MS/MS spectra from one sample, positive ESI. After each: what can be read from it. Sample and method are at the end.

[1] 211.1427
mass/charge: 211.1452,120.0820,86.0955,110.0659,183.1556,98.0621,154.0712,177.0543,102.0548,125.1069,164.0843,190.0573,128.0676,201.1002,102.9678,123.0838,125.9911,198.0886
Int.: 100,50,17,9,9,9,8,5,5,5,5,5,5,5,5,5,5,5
ion: C11H19N2O2+ (precursor),C8H10N+,C5H12N+,-,-,-,-,-,C4H8NO2+,C7H13N2+,-,-,-,-,-,-,-,-
Call: [M+H]+ of C11H18N2O2; a weak lead is Cyclo(proline-leucine), CC(C)CC1NC(=O)C2CCCN2C1=O or something close to it. This scan alone may not settle the call. RT 78 s.
Chance of each structure for C11H18N2O2 [M+H]+: Cyclo(proline-leucine), CC(C)CC1NC(=O)C2CCCN2C1=O: 0.53 | CCCCC1NC(=O)C2CCCN2C1=O: 0.03 | none of these: 0.44

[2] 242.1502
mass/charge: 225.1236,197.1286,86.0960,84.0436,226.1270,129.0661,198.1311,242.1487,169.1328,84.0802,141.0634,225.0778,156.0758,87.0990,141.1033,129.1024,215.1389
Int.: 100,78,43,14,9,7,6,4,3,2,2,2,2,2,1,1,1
ion: C11H17N2O3+,C10H17N2O2+,C5H12N+,C4H6NO+,-,C5H9N2O2+,-,C11H20N3O3+ (precursor),-,-,-,-,-,-,-,-,-
Call: [M+H]+ of C11H19N3O3; a weak lead is CC(C)CC1NC(=O)C(CCC(N)=O)NC1=O or something close to it. Likely class: Carboxylic acids and derivatives. RT 69 s.
Chance of each structure for C11H19N3O3 [M+H]+: CC(C)CC1NC(=O)C(CCC(N)=O)NC1=O: 0.63 | 3-(5-butan-2-yl-3,6-dioxopiperazin-2-yl)propanamide, CCC(C)C1NC(=O)C(CCC(N)=O)NC1=O (in silico): 0.03 | none of these: 0.34

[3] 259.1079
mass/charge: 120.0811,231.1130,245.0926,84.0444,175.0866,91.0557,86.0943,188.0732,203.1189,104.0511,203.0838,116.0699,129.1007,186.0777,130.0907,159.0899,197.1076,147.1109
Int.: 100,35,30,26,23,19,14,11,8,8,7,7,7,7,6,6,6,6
ion: C8H10N+,C13H15N2O2+,C13H13N2O3+,C4H6NO+,C10H11N2O+,C7H7+,-,-,C12H15N2O+,C7H6N+,-,C5H10NO2+,-,-,-,-,C13H13N2+,-
Call: Best ion formula, uncertain: C14H15N2O3+. RT 73 s.

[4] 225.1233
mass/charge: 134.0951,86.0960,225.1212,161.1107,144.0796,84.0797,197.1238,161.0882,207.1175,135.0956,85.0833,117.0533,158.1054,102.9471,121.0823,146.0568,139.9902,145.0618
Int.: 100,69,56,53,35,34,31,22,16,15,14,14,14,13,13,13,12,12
ion: C9H12N+,C5H12N+,C11H17N2O3+ (precursor),-,C10H10N+,C5H10N+,-,-,-,-,-,C5H9O3+,-,-,-,-,-,C5H9N2O3+
Call: Best ion formula, uncertain: C11H17N2O3+. RT 75 s.

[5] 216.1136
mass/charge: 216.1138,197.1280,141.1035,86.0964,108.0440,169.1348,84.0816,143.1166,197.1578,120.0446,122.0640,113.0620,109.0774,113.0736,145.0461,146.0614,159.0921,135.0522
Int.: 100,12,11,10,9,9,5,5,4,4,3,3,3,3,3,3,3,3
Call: Small ions: 141.1035 C7H13N2O+, 109.0774 C6H9N2+, 86.0964 C5H12N+, 84.0816 C5H10N+. Commonly read as 86.0964 (leucine or isoleucine immonium), 84.0816 (lysine or pipecolate immonium), though other structures fit. No formula scored well. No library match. RT 71 s.

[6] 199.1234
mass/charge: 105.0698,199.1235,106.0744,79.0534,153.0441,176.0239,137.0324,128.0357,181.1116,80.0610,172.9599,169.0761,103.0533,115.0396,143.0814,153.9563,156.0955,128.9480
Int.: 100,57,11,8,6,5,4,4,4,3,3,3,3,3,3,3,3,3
ion: C8H9+,C13H15N2+ (precursor),-,C6H7+,-,-,-,-,-,-,-,-,-,-,-,-,-,-
Call: The ion is C13H15N2+. This scan alone may not settle the call. RT 80 s.
Chance of each structure: 1-[(3-methylphenyl)methyl]pyridin-1-ium-2-amine, Cc1cccc(C[n+]2ccccc2N)c1 as [M]+: 0.40 | 1-[(3-methylphenyl)methyl]pyridin-4-imine, Cc1cccc(Cn2ccc(=N)cc2)c1 as [M+H]+: 0.11 | 1-[(2-methylphenyl)methyl]pyridin-4-imine, Cc1ccccc1Cn1ccc(=N)cc1 as [M+H]+: 0.07 | none of these: 0.42

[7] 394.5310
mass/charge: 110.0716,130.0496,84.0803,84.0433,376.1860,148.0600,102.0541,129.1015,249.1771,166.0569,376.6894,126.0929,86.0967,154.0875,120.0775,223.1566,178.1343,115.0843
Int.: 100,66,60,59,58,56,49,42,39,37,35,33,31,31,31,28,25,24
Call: Small ions: 154.0875 C8H12NO2+, 126.0929 C7H12NO+, 102.0541 C4H8NO2+, 86.0967 C5H12N+, 84.0803 C5H10N+. Commonly read as 86.0967 (leucine or isoleucine immonium), 84.0803 (lysine or pipecolate immonium), though other structures fit. No formula scored well. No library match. RT 77 s.

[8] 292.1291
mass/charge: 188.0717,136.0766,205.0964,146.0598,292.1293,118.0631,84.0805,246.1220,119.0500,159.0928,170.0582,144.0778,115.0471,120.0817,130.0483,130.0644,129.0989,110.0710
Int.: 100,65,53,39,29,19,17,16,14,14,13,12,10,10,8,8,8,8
ion: C11H10NO2+,C8H10NO+,C11H13N2O2+,C9H8NO+,C14H18N3O4+ (precursor),-,C5H10N+,C13H16N3O2+,C8H7O+,C10H11N2+,-,C5H10N3O2+,-,C8H10N+,C5H8NO3+,C9H8N+,-,C5H8N3+
Call: [M+H]+ of C14H17N3O4; probably NC(CO)C(=O)NC(Cc1c[nH]c2ccccc12)C(=O)O or a near isomer. Likely class: Carboxylic acids and derivatives. RT 79 s.
Chance of each structure for C14H17N3O4 [M+H]+: NC(CO)C(=O)NC(Cc1c[nH]c2ccccc12)C(=O)O: 0.72 | NC(COC(=O)C(N)Cc1c[nH]c2ccccc12)C(=O)O: 0.04 | none of these: 0.24

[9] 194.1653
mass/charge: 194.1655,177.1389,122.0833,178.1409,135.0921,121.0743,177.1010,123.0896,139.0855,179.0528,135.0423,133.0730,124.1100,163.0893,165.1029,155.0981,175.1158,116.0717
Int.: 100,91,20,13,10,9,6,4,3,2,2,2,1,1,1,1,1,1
ion: C11H20N3+ (precursor),C11H17N2+,-,-,C8H11N2+,-,-,-,-,-,-,-,-,-,-,-,-,-
Call: C11H20N3+; most likely C11H19N3 as [M+H]+. No structure assigned. This scan alone may not settle the call. RT 82 s.

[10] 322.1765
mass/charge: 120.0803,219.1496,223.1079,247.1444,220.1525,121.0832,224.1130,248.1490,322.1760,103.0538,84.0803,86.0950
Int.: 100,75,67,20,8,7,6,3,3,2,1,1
ion: C8H10N+,C13H19N2O+,C11H15N2O3+,C14H19N2O2+,-,-,-,-,C16H24N3O4+ (precursor),-,-,-
Call: [M+H]+ of C16H23N3O4; probably Val-Phe-Gly, CC(C)C(N)C(=O)NC(Cc1ccccc1)C(=O)NCC(=O)O or a near isomer. Likely class: Polypeptides. RT 76 s.
Chance of each structure for C16H23N3O4 [M+H]+: Val-Phe-Gly, CC(C)C(N)C(=O)NC(Cc1ccccc1)C(=O)NCC(=O)O: 0.79 | none of these: 0.21

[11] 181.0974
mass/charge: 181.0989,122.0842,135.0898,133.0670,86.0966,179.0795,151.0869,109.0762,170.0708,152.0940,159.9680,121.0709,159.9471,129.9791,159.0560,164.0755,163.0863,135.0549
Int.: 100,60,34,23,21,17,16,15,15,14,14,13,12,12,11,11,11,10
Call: The ion is C9H13N2O2+. RT 69 s.

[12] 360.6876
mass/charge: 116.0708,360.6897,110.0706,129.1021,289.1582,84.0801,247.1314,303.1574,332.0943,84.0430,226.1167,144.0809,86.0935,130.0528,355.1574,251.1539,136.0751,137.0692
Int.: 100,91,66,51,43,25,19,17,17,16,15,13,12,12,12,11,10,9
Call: Small ions: 144.0809 C10H10N+, 116.0708 C5H10NO2+, 84.0801 C5H10N+. Commonly read as 84.0801 (lysine or pipecolate immonium), though other structures fit. No formula scored well. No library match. RT 76 s.

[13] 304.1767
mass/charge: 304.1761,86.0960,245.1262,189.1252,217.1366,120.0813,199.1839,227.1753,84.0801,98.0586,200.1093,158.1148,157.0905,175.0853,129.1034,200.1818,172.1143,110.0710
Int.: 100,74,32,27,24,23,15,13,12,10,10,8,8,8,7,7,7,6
ion: C15H22N5O2+ (precursor),C5H12N+,-,-,-,C8H10N+,-,-,C5H10N+,-,-,-,-,-,C6H13N2O+,-,-,C5H8N3+
Call: C15H22N5O2+; most likely C15H21N5O2 as [M+H]+. No structure assigned. RT 73 s.
Chance of each structure for C15H21N5O2 [M+H]+: N=C(N)NCCCC1NC(=O)C(Cc2ccccc2)NC1=O: 0.41 | none of these: 0.59

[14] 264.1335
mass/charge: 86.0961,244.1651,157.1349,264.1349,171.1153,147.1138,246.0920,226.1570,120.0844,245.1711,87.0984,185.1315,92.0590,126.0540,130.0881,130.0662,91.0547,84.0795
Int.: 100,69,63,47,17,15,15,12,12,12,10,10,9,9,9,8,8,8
ion: C5H12N+,-,C8H17N2O+,C11H19N3NaO3+ (precursor),-,-,-,-,-,-,-,-,-,-,-,C9H8N+,C7H7+,C5H10N+
Call: C11H19N3NaO3+; most likely C11H19N3O3 as [M+Na]+. No structure assigned. Likely class: Carboxylic acids and derivatives. Another ion of the same compound would help confirm this. RT 74 s.

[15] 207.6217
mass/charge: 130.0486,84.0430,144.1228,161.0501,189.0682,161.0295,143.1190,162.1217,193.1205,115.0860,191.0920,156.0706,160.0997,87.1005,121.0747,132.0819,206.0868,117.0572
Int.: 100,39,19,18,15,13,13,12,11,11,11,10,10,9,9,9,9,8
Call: No formula scored well. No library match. RT 70 s.

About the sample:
Mass spectrometer: maXis 4G
Study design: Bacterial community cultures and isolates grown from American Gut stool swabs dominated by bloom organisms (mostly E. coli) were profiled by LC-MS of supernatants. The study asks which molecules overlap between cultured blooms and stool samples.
Run details: run type: blank
Project: AMG Bloom Attack
